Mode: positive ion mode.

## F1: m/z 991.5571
507.2731 100 C29H40NaO6+
508.2768 20
Annotation: [2M+Na]+ of C29H40O6; best candidate, uncertain: CCCc1ccc(C2OC(C(O)CO)C3OC(c4ccc(CCC)cc4)OC(CCC)C3O2)cc1. Class: Benzene and substituted derivatives. This ion alone may not settle the call. (p = 0.69). tR 7.1 min. CE 30.

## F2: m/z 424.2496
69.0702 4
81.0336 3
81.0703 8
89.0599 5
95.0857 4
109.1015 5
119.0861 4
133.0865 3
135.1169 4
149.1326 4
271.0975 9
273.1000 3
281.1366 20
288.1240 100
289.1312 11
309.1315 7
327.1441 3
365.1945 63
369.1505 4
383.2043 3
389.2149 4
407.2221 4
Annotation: Fragments with one fitting formula: 109.1015 C8H13+, 89.0599 C4H9O2+, 81.0703 C6H9+. tR 7.2 min. CE 30.

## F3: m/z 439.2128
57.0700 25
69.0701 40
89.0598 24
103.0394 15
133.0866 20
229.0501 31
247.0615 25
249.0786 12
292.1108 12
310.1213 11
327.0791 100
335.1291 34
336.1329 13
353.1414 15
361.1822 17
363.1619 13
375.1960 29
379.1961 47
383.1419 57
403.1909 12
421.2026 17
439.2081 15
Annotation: Losses from the precursor: H2O to 421.2026, 2 H2O to 403.1909, CH2O2 + H2O to 375.1960. Fragments with one fitting formula: 133.0866 C6H13O3+, 103.0394 C4H7O3+, 89.0598 C4H9O2+, 69.0701 C5H9+, 57.0700 C4H9+. Commonly read as 133.0866 (polyethylene glycol unit), 89.0598 (polyethylene glycol unit), though other structures fit. tR 7.2 min. CE 30.

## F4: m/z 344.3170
57.0701 3
70.0654 7 C4H8N+
71.0855 1
88.0759 57 C4H10NO+
89.0794 1
95.0858 1
106.0866 100 C4H12NO2+
107.0899 2
283.2641 22 C18H35O2+ (C2H7NO lost)
284.2678 3
326.3059 4 C20H40NO2+ (H2O lost)
344.3184 3 C20H42NO3+ (precursor)
Annotation: Likely N,N-bis(2-hydroxyethyl)hexadecanamide, CCCCCCCCCCCCCCCC(=O)N(CCO)CCO or a close isomer (C20H41NO3, [M+H]+). Class: Fatty Acyls. (p = 0.78). tR 7.2 min. CE 30.
Structure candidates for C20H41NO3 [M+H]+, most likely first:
  N,N-bis(2-hydroxyethyl)hexadecanamide, CCCCCCCCCCCCCCCC(=O)N(CCO)CCO (0.78)
  other (0.22)

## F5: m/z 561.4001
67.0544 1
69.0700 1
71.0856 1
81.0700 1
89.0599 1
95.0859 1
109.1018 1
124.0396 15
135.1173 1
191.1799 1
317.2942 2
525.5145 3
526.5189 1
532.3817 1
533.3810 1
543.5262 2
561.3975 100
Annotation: Best ion formula, uncertain: C28H58NaO9+. This ion alone may not settle the call. tR 7.3 min. CE 30.

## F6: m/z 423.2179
57.0701 12 C4H9+
69.0701 8 C5H9+
71.0858 8 C5H11+
81.0702 9 C6H9+
83.0858 8 C6H11+
89.0598 36
107.0860 8 C8H11+
109.1014 8 C8H13+
119.0861 7 C9H11+
121.1016 13 C9H13+
123.1172 7 C9H15+
133.0865 18
275.0923 7 C15H15O5+
275.1290 14 C16H19O4+
289.1079 100 C16H17O5+
290.1117 10
303.1236 11 C17H19O5+
363.1600 7 C23H23O4+ (C3H8O lost)
377.2142 7
387.1959 7 C26H27O3+ (2 H2O lost)
405.2099 16
423.2177 8 C26H31O5+ (precursor)
Annotation: Best ion formula, uncertain: C26H31O5+. (p = 0.83). tR 7.4 min. CE 30.

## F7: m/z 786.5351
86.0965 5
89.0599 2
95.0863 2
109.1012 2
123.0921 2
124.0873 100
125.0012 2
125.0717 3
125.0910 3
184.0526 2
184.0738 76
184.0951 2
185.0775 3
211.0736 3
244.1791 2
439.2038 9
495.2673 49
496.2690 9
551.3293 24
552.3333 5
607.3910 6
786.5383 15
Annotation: Fragments with one fitting formula: 124.0873 C6H10N3+, 86.0965 C5H12N+. tR 7.4 min. CE 30.

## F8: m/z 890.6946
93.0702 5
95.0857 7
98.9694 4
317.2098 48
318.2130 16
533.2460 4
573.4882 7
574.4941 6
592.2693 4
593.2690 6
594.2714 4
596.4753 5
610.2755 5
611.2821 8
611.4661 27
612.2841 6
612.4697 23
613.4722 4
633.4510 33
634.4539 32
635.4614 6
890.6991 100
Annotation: Best ion formula, uncertain: C55H94NaO7+. tR 7.4 min. CE 30.

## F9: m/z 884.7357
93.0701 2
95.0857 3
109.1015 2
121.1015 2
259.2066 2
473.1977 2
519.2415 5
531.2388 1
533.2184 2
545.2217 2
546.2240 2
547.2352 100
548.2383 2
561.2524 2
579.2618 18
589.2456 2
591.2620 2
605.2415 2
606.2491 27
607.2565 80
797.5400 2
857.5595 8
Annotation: Best ion formula, uncertain: C55H98NO7+. This ion alone may not settle the call. Some main peaks are unassigned, so the spectrum may be mixed. tR 7.4 min. CE 30.

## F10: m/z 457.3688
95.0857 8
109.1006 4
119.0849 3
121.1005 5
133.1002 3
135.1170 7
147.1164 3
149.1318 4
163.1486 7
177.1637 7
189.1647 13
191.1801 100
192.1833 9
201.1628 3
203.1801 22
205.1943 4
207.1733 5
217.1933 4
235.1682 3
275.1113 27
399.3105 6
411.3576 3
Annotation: Tentative formulas, best first: C30H49O3+ 0.79. Assuming C30H49O3+: fragments: 203.1801 C15H23+, 191.1801 C14H23+, 189.1647 C14H21+, 177.1637 C13H21+, 163.1486 C12H19+, 135.1170 C10H15+, 109.1006 C8H13+, 95.0857 C7H11+. tR 7.4 min. CE 30.

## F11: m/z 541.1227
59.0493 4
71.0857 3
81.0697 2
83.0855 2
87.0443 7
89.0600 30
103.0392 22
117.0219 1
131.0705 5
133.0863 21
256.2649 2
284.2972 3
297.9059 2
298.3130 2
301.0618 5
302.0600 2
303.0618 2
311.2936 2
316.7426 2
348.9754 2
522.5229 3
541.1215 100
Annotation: Fragments with one fitting formula: 133.0863 C6H13O3+, 131.0705 C6H11O3+, 103.0392 C4H7O3+, 89.0600 C4H9O2+, 87.0443 C4H7O2+, 83.0855 C6H11+, 81.0697 C6H9+, 71.0857 C5H11+, 59.0493 C3H7O+. Commonly read as 133.0863 (polyethylene glycol unit), 89.0600 (polyethylene glycol unit), though other structures fit. The spectrum may be mixed. tR 7.5 min. CE 30.

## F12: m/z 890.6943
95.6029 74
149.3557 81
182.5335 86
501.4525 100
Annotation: Best ion formula, uncertain: C55H94NaO7+. What was isolated is the M+1 isotope of that ion. tR 7.5 min. CE 30.

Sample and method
Source: Chryseobacterium timonianum
MS platform: Thermo Orbitrap Exploris 120
Method: positive ion mode
Material: sterilized milk culture
Treatment: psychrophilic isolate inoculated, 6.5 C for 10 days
Strain: isolate C5
Group: psychrophile
This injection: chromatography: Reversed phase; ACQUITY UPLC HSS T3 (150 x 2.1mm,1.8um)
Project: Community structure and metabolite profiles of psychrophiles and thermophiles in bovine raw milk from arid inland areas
